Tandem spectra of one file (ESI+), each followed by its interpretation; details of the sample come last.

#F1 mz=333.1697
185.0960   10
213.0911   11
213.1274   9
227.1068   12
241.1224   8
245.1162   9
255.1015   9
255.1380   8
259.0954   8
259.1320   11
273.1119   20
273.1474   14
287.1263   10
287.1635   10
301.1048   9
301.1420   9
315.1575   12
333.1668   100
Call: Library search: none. No confident formula. RT = 9.3 min

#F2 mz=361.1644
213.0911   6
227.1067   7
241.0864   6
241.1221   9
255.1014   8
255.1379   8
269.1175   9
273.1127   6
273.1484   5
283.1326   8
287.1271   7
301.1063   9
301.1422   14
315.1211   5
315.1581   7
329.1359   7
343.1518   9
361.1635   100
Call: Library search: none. No confident formula. RT = 9.1 min

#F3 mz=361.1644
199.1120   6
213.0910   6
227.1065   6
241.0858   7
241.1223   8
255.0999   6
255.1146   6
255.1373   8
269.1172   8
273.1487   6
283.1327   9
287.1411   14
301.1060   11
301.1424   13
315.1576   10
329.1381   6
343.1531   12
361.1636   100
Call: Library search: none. No confident formula. Losses from the precursor: C6H10O5 to 199.1120. RT = 9.3 min

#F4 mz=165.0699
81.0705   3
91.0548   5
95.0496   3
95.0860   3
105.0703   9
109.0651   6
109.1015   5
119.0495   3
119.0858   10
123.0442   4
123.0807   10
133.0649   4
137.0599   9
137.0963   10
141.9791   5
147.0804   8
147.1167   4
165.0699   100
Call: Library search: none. No confident formula. Fragments with one fitting formula: 91.0548 C7H7+. Possible markers: 91.0548 (benzyl or tropylium). RT = 9.1 min

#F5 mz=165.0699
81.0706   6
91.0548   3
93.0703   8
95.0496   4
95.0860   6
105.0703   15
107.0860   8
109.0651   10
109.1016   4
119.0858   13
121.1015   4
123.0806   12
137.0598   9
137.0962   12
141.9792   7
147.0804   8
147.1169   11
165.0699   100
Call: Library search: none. No confident formula. Fragments with one fitting formula: 91.0548 C7H7+. Possible markers: 91.0548 (benzyl or tropylium). RT = 9.2 min

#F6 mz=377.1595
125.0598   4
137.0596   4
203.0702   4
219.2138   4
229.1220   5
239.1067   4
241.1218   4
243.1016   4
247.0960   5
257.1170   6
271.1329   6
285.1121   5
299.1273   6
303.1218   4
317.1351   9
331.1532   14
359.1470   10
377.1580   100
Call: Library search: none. No confident formula. Fragments with one fitting formula: 125.0598 C7H9O2+. RT = 9.0 min

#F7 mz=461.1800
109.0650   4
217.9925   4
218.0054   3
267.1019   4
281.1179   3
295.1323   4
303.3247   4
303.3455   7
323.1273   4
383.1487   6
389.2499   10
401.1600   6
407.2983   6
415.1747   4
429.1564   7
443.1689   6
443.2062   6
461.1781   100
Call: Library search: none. No confident formula. Losses from the precursor: CH4O to 429.1564, CH2O2 to 415.1747, C2H4O2 to 401.1600, C6H12O6 to 281.1179. Fragments with one fitting formula: 109.0650 C7H9O+. RT = 8.8 min

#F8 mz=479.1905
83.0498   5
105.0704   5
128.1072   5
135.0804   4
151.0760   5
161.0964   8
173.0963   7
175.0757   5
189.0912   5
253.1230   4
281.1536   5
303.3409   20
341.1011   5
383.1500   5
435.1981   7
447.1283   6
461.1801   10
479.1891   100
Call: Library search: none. No confident formula. Fragments with one fitting formula: 128.1072 C7H14NO+, 105.0704 C8H9+, 83.0498 C5H7O+. RT = 8.8 min

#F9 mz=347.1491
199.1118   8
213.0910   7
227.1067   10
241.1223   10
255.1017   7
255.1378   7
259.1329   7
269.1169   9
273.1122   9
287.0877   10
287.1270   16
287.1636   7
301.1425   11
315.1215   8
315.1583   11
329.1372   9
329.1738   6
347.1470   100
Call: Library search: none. No confident formula. RT = 8.8 min

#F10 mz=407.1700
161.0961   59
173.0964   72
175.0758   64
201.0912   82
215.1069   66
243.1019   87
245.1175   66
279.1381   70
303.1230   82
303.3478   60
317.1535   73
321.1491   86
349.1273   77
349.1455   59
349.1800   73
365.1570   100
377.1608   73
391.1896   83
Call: Ion C21H27O8+, likely [M+H]+ of C21H26O8; structure open. RT = 9.0 min.
Peak assignments: 161.0961 C11H13O+; 173.0964 C12H13O+; 175.0758 C11H11O2+; 201.0912 C13H13O2+; 215.1069 C14H15O2+; 243.1019 C15H15O3+; 245.1175 C15H17O3+; 279.1381 C19H19O2+; 303.1230 C17H19O5+; 377.1608 C20H25O7+ loss of CH2O

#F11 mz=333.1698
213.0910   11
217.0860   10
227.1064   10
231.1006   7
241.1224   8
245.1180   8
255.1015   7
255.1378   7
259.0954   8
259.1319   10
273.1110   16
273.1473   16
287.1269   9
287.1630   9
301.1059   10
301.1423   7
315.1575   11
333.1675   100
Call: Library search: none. No confident formula. RT = 9.1 min

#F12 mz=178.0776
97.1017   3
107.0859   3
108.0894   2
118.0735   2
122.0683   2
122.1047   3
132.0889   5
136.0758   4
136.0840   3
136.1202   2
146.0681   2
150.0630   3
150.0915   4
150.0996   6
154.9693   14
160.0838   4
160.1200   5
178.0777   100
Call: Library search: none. No confident formula. RT = 9.2 min

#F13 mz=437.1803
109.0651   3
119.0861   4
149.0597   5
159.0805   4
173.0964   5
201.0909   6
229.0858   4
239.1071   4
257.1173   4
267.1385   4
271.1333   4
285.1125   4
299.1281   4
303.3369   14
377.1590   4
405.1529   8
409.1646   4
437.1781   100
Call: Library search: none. No confident formula. Losses from the precursor: C6H12O6 to 257.1173. Fragments with one fitting formula: 119.0861 C9H11+, 109.0651 C7H9O+. RT = 8.8 min

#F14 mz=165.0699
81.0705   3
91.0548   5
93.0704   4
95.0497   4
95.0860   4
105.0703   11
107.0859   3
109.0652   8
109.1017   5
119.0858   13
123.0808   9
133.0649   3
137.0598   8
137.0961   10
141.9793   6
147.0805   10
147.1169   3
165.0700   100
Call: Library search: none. No confident formula. Fragments with one fitting formula: 91.0548 C7H7+. Possible markers: 91.0548 (benzyl or tropylium). RT = 9.0 min

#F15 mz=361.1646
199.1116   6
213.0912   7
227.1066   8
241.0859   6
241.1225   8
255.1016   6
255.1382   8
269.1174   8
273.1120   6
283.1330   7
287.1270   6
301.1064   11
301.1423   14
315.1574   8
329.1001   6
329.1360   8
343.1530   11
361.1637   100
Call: Ion C20H25O6+, likely [M+H]+ of C20H24O6; structure open. RT = 9.2 min.
Peak assignments: 199.1116 C14H15O+; 213.0912 C14H13O2+; 227.1066 C15H15O2+; 241.0859 C15H13O3+; 241.1225 C16H17O2+; 255.1016 C16H15O3+; 255.1382 C17H19O2+; 269.1174 C17H17O3+ loss of C3H8O3; 273.1120 C16H17O4+ loss of C4H8O2; 283.1330 C18H19O3+ loss of C2H6O3; 361.1637 precursor

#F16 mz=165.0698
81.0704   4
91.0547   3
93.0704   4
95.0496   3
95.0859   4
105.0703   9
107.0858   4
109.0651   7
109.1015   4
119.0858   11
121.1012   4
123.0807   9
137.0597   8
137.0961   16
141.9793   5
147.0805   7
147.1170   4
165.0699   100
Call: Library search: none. No confident formula. Fragments with one fitting formula: 91.0547 C7H7+. Possible markers: 91.0547 (benzyl or tropylium). RT = 8.9 min

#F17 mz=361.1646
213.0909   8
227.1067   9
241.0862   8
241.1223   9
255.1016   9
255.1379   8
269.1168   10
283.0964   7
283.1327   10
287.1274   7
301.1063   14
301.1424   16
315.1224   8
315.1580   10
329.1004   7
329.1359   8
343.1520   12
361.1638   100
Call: Ion C20H25O6+, likely [M+H]+ of C20H24O6; structure open. RT = 8.9 min.
Peak assignments: 213.0909 C14H13O2+; 227.1067 C15H15O2+; 241.0862 C15H13O3+; 241.1223 C16H17O2+; 255.1016 C16H15O3+; 255.1379 C17H19O2+; 283.0964 C17H15O4+ loss of C3H10O2; 283.1327 C18H19O3+ loss of C2H6O3; 361.1638 precursor

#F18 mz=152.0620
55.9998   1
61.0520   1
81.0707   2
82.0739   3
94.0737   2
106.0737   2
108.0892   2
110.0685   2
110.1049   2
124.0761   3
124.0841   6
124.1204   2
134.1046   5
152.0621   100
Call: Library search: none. No confident formula. RT = 9.3 min

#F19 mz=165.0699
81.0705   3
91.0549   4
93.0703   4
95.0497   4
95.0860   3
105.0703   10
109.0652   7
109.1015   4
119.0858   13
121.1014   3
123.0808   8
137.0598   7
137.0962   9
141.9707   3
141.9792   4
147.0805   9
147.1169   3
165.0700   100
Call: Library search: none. No confident formula. Fragments with one fitting formula: 91.0549 C7H7+. Possible markers: 91.0549 (benzyl or tropylium). RT = 9.3 min

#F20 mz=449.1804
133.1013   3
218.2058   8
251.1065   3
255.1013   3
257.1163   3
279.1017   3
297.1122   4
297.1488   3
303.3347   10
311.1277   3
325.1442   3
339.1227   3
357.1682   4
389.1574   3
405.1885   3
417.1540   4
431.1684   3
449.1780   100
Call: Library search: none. No confident formula. Fragments with one fitting formula: 133.1013 C10H13+. RT = 9.2 min

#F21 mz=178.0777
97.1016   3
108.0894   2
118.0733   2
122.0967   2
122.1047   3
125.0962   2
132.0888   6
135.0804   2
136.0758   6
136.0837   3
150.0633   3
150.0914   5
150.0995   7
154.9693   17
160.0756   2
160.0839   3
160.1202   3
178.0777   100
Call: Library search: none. No confident formula. RT = 9.4 min

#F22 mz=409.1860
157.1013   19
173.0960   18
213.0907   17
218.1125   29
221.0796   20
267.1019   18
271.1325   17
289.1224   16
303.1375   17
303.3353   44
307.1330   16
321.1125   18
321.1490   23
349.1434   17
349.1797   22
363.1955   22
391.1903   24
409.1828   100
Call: Ion formula probably C21H29O8+. Another ion of the same compound would help confirm this. RT = 9.4 min

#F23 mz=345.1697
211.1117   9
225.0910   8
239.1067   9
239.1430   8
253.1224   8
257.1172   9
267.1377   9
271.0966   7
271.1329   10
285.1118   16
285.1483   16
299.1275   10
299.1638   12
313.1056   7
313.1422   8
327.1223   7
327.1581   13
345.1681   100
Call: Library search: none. No confident formula. RT = 9.1 min

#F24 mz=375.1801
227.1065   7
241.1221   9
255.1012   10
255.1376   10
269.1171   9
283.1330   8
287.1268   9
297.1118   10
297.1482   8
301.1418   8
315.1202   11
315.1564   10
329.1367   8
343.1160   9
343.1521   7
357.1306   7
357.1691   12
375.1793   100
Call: Ion C21H27O6+, likely [M+H]+ of C21H26O6; structure open. RT = 9.3 min

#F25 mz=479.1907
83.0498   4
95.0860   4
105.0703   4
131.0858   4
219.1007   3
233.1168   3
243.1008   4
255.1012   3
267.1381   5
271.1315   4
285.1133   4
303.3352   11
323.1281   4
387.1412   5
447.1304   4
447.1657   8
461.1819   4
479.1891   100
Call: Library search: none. No confident formula. Losses from the precursor: H2O to 461.1819, CH4O to 447.1657. Fragments with one fitting formula: 131.0858 C10H11+, 105.0703 C8H9+, 95.0860 C7H11+, 83.0498 C5H7O+. RT = 8.9 min

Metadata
Listed for the study as a whole: Synechococcus, environmental samples
MS platform: Orbitrap QExactive HF
Preparation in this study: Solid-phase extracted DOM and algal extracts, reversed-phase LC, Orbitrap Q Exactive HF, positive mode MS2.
Material: mixture of algal extract and marine DOM
Project: DOM Interlab-LCMS 2021 - lab15
